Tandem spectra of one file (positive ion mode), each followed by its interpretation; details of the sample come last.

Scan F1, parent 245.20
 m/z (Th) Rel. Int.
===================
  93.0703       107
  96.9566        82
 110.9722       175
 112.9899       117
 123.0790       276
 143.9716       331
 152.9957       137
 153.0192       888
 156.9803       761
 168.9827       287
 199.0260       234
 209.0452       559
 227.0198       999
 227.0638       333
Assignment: Reads as inorganic or metal-containing ion. A better scan would help confirm this. Confidence 0.78. Eluted at 8.8 min.

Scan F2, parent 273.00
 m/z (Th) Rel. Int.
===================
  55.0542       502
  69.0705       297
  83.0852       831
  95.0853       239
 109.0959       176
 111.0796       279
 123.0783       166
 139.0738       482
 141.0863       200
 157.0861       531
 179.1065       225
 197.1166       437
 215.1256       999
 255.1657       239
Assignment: Reads as inorganic or metal-containing ion. A better scan would help confirm this. Confidence 0.78. Eluted at 8.8 min.

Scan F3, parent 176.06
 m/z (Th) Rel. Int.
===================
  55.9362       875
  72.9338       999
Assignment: Reads as inorganic or metal-containing ion. A better scan would help confirm this. Confidence 0.78. Eluted at 8.9 min.

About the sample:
Species: Mus musculus
Mass spectrometer: ABI Sciex 5600 TripleTOF
Preparation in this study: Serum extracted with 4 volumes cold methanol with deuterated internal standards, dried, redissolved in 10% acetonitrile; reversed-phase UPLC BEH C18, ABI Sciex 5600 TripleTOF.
Run details: material: serum; genotype: Ahr knockout (Ahr-/-); treatment: none (chow diet); chromatography: Reversed phase; ACQUITY UPLC BEH C18 (100 x 2.1mm,1.7um)
Study: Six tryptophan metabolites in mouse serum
